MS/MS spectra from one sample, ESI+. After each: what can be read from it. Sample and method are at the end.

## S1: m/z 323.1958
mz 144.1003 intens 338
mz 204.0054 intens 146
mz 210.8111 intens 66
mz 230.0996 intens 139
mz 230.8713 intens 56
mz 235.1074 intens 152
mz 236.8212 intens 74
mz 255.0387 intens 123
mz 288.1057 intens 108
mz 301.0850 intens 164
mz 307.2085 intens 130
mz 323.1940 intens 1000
Best ion formula, uncertain: C17H27N2O4+. This scan alone may not settle the call. Eluted at 3.3 min.

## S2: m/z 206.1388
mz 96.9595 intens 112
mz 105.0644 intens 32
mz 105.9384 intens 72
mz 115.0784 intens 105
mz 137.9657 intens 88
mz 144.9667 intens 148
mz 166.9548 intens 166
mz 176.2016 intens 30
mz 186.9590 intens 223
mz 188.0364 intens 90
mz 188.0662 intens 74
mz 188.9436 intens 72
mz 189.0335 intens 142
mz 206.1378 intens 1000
Ion formula C9H20NO4+; adduct and structure open. This scan alone may not settle the call. Eluted at 1.2 min.

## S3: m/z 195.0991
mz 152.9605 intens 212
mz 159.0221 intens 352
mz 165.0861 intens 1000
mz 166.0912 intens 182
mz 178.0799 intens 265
Best ion formula, uncertain: C9H16NaO3+. This scan alone may not settle the call. Eluted at 2.7 min.

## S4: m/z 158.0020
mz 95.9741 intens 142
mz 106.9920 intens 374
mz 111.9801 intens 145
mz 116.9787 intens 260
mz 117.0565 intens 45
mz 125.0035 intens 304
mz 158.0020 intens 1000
Reads as inorganic or metal-containing ion. This scan alone may not settle the call. Eluted at 2.3 min.

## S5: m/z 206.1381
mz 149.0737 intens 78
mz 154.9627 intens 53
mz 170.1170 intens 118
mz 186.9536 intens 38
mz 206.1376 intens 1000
Ion formula C9H20NO4+; adduct and structure open. This scan alone may not settle the call. Eluted at 2.2 min.

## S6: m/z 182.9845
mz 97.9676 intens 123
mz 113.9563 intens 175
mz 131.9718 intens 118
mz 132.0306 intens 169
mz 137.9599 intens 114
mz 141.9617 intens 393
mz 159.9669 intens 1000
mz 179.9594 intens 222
Reads as inorganic or metal-containing ion. This scan alone may not settle the call. Eluted at 2.8 min.

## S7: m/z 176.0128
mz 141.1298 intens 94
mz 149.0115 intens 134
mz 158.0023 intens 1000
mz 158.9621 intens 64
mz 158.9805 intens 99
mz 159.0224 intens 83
Likely iron adduct ion: FeC5H12O3+. This scan alone may not settle the call. Eluted at 2.3 min.

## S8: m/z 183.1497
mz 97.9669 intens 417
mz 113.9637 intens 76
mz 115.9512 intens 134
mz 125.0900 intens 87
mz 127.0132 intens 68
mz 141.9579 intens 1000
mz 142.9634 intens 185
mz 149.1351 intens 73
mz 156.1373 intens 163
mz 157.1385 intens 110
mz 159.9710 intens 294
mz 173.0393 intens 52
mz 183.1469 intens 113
Ion formula C10H19N2O+; adduct and structure open. This scan alone may not settle the call. Some main peaks are unassigned, so the spectrum may be mixed. Eluted at 3.1 min.

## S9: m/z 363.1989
mz 163.0714 intens 657
mz 165.0880 intens 78 C6H9N6+
mz 177.0856 intens 172
mz 178.0950 intens 51
mz 195.0987 intens 261
mz 207.0985 intens 107 C7H15N2O5+
mz 208.1030 intens 44
mz 209.1136 intens 64 C7H17N2O5+
mz 225.1095 intens 1000 C7H17N2O6+
mz 226.1103 intens 115
mz 239.1231 intens 271 C8H19N2O6+
mz 240.1089 intens 52
mz 255.1223 intens 110 C11H17N3O4+•
mz 269.1414 intens 42
mz 271.1515 intens 204 C10H19N6O3+ (loss of C3H8O3)
mz 301.1593 intens 974
mz 302.1667 intens 260
mz 314.1707 intens 42
mz 319.1668 intens 86
mz 326.0898 intens 41
mz 331.1834 intens 51
[M+H]+ of C13H26N6O6; best candidate, uncertain: COCN(CO)c1nc(N(CO)COC)nc(N(COC)COC)n1. Eluted at 3.2 min.
Ranked candidates for C13H26N6O6 [M+H]+: COCN(CO)c1nc(N(CO)COC)nc(N(COC)COC)n1: 50%; COCN(COC)c1nc(N(CO)CO)nc(N(COC)COC)n1: 8%; none of these: 42%

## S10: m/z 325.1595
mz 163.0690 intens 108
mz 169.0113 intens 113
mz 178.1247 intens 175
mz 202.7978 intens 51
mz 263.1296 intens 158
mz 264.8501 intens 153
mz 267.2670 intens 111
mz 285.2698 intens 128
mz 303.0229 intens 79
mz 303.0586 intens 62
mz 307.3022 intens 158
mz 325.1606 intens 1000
Best ion formula, uncertain: C11H22N6NaO4+. Another ion of the same compound would help confirm this. Eluted at 2.7 min.

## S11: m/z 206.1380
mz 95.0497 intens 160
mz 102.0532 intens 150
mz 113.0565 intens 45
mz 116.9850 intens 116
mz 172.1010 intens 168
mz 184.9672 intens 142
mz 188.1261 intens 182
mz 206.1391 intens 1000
Ion formula C9H20NO4+; adduct and structure open. This scan alone may not settle the call. Eluted at 2.8 min.

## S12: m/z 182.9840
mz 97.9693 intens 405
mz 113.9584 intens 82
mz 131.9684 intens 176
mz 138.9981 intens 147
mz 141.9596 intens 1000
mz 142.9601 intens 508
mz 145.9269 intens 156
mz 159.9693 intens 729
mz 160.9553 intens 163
Reads as inorganic or metal-containing ion. Eluted at 1.4 min.

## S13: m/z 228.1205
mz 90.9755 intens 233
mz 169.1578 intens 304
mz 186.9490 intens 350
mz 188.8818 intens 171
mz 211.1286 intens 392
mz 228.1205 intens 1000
Ion formula C9H19NNaO4+; adduct and structure open. Another ion of the same compound would help confirm this. Eluted at 2.3 min.

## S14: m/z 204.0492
mz 142.0916 intens 34
mz 187.0220 intens 720 C8H8FO2S+ (loss of NH3)
mz 188.0217 intens 103
mz 189.0211 intens 31
mz 204.0482 intens 1000 C8H11FNO2S+ precursor
Ion formula C8H11FNO2S+; adduct and structure open. Likely class: Benzene and substituted derivatives. This scan alone may not settle the call. Eluted at 2.0 min.

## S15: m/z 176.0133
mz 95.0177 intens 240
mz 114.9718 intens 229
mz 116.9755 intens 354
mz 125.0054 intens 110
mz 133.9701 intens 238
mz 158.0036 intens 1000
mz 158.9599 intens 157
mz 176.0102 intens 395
Likely iron adduct ion: FeC5H12O3+. This scan alone may not settle the call. Eluted at 0.8 min.

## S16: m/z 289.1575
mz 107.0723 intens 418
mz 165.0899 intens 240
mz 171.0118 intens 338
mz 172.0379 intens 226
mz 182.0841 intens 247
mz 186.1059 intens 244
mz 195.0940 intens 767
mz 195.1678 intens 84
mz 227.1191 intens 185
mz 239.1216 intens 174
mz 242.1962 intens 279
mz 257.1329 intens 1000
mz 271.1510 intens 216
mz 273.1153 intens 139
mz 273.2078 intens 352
Tentative formulas, best first: C13H25N2O3S+ (54% of fragment height). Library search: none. Eluted at 2.3 min.

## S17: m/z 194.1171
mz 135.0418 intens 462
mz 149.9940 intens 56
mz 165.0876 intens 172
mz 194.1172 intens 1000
Best ion formula, uncertain: C11H16NO2+. Eluted at 2.9 min.

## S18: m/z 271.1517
mz 99.1160 intens 60
mz 165.0888 intens 504 C6H9N6+
mz 166.0928 intens 46
mz 171.1120 intens 51 C8H15N2O2+
mz 177.0885 intens 54 C7H9N6+ (loss of C3H10O3)
mz 191.0931 intens 50 C9H11N4O+ (loss of CH8N2O2)
mz 195.0997 intens 1000 C7H11N6O+ (loss of C3H8O2)
mz 196.0975 intens 212
mz 197.0765 intens 42
mz 210.0739 intens 49
mz 250.0081 intens 41
mz 271.1478 intens 231
Best ion formula, uncertain: C10H19N6O3+. Another ion of the same compound would help confirm this. Eluted at 2.7 min.

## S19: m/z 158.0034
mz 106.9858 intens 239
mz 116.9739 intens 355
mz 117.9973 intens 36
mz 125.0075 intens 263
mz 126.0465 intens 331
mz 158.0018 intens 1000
Reads as inorganic or metal-containing ion. This scan alone may not settle the call. Eluted at 3.1 min.

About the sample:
Source: Homo sapiens
Mass spectrometer: maXis
Study design: Saliva from children with severe dental caries and caries-free children was profiled by untargeted LC-MS/MS to check whether small-molecule profiles differ with oral health status. The results were compared with biosynthetic gene clusters predicted from oral metagenomes.
Material: saliva
Extract: methanol-water (4:1)
Clinical group: healthy, caries free
Method: C18 reverse phase, ESI positive, maXis
Dentition stage: Mixed
Title: Children Saliva
Keywords: Saliva Childhood Caries Health
